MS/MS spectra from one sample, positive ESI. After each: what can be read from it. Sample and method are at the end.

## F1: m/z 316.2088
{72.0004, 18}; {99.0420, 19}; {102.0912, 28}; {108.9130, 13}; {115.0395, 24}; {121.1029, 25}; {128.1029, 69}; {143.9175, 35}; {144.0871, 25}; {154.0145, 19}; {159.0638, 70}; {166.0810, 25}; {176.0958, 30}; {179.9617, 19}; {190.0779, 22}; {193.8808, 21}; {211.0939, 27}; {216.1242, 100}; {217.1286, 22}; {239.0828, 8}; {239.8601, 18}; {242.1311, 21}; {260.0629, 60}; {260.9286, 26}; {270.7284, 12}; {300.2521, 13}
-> Fragment formulas: 216.1242 C10H18NO4+, 159.0638 C7H11O4+, 102.0912 C5H12NO+. Best ion formula, uncertain: C16H30NO5+. Much of the strong signal is not assigned to this ion. Observed at 2.8 min.

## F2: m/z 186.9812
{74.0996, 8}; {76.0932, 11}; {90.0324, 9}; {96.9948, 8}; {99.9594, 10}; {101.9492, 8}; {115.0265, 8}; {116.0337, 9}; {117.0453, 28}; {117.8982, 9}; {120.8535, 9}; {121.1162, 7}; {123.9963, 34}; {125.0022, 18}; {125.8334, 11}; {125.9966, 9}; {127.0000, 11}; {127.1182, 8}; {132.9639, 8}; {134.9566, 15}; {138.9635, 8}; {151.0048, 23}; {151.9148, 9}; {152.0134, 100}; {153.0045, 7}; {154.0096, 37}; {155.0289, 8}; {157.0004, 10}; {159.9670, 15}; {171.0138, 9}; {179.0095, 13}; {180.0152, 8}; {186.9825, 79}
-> Mass differences fit HCl to 151.0048. Fragment formulas: 123.9963 C6H3ClN+, 117.0453 C7H5N2+. C7H5Cl2N2+; most likely C7H4Cl2N2 as [M+H]+. No structure assigned. Observed at 3.5 min.
Chance of each structure for C7H4Cl2N2 [M+H]+: 5,6-dichloro-1H-benzimidazole, Clc1cc2nc[nH]c2cc1Cl 47%; not listed 53%

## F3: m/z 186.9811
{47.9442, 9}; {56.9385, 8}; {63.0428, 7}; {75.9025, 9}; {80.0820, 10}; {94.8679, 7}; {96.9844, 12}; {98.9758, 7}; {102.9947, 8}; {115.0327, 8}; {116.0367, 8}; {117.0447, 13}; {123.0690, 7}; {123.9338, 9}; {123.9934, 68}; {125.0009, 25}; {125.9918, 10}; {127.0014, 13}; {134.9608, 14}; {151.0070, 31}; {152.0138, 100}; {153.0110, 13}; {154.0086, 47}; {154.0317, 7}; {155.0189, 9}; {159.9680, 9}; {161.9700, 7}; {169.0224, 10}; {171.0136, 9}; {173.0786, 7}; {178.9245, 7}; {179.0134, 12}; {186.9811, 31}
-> Fragment formulas: 151.0070 C7H4ClN2+, 123.9934 C6H3ClN+, 117.0447 C7H5N2+, 96.9844 C5H2Cl+. C7H5Cl2N2+; most likely C7H4Cl2N2 as [M+H]+. No structure assigned. Observed at 3.6 min.
Chance of each structure for C7H4Cl2N2 [M+H]+: 5,6-dichloro-1H-benzimidazole, Clc1cc2nc[nH]c2cc1Cl 47%; not listed 53%

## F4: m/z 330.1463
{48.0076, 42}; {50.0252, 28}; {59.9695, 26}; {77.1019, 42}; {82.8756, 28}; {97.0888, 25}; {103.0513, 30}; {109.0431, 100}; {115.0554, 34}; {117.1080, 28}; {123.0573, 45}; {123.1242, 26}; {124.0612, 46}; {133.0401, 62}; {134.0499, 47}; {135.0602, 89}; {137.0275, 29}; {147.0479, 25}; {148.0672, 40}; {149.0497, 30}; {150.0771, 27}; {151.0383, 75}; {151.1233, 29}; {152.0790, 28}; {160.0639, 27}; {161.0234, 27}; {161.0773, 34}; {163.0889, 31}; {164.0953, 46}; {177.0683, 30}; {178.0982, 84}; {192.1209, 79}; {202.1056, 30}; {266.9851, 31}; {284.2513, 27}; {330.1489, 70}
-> Fragments: 161.0773 C11H10F+, 151.0383 C8H7O3+, 135.0602 C9H8F+, 109.0431 C7H6F+. Tentatively Paroxetine, Fc1ccc(C2CCNCC2COc2ccc3c(c2)OCO3)cc1 (C19H20FNO3, [M+H]+). Observed at 3.6 min.

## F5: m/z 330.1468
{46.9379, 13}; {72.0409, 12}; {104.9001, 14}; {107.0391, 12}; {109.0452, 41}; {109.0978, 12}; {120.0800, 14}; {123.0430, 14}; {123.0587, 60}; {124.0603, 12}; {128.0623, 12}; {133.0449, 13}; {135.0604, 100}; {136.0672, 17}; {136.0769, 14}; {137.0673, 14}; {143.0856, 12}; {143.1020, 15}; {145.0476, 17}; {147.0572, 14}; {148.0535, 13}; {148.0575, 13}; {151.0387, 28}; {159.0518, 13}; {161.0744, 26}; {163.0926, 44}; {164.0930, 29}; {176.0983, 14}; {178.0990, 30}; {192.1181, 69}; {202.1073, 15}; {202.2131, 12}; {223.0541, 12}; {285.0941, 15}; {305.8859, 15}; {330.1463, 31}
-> Assigned ions: 192.1181 C12H15FN+, 135.0604 C9H8F+. Tentatively Paroxetine, Fc1ccc(C2CCNCC2COc2ccc3c(c2)OCO3)cc1 (C19H20FNO3, [M+H]+). Likely class: Piperidines. Observed at 3.6 min.
Chance of each structure for C19H20FNO3 [M+H]+: Paroxetine, Fc1ccc(C2CCNCC2COc2ccc3c(c2)OCO3)cc1 58%; not listed 42%

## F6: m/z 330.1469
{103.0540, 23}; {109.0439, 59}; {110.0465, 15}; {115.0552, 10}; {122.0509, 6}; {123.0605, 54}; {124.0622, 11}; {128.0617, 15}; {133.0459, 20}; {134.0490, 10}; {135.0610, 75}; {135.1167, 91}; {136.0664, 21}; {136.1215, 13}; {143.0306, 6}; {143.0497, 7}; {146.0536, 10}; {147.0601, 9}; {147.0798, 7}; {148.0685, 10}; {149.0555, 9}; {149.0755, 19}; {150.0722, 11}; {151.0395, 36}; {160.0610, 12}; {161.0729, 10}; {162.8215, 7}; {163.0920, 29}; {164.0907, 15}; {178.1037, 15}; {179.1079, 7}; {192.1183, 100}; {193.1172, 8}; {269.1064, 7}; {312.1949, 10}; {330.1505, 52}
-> Tentatively Paroxetine, Fc1ccc(C2CCNCC2COc2ccc3c(c2)OCO3)cc1 (C19H20FNO3, [M+H]+). Likely class: Piperidines. Observed at 3.9 min.
Chance of each structure for C19H20FNO3 [M+H]+: Paroxetine, Fc1ccc(C2CCNCC2COc2ccc3c(c2)OCO3)cc1 58%; not listed 42%

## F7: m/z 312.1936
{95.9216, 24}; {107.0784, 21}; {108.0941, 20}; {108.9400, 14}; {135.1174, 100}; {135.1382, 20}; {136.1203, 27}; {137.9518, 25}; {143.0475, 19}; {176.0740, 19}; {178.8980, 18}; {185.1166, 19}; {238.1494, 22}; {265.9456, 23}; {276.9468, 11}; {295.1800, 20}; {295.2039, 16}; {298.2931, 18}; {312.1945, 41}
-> Best ion formula, uncertain: C20H26NO2+. A better scan would help confirm this. Much of the strong signal is not assigned to this ion. Observed at 4.1 min.

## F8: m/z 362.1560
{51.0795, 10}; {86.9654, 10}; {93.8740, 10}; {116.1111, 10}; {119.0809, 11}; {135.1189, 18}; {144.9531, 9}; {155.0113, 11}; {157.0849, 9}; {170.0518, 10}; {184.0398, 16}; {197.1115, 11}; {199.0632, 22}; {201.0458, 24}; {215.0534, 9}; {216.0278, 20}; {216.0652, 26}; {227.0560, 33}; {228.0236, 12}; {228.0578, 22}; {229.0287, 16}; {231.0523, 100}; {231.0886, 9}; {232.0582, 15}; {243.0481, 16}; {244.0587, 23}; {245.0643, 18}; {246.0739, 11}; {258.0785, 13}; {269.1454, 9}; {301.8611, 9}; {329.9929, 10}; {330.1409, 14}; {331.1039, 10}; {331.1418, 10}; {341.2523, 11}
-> Fragment formulas: 244.0587 C13H10NO4+, 227.0560 C10H11O6+, 216.0652 C12H10NO3+, 216.0278 C11H6NO4+. Tentatively COc1c2ccoc2nc2c(OC)c(OCC(O)C(C)(C)OC)ccc12 (C19H23NO6, [M+H]+). Likely class: Quinolines and derivatives. Observed at 4.3 min.
Chance of each structure for C19H23NO6 [M+H]+: COc1c2ccoc2nc2c(OC)c(OCC(O)C(C)(C)OC)ccc12 68%; not listed 32%

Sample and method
MS platform: maXis
Extract: methanol
Dose: 10 µM
Run type: standard
Project: NIH Pharmacologically Active Library
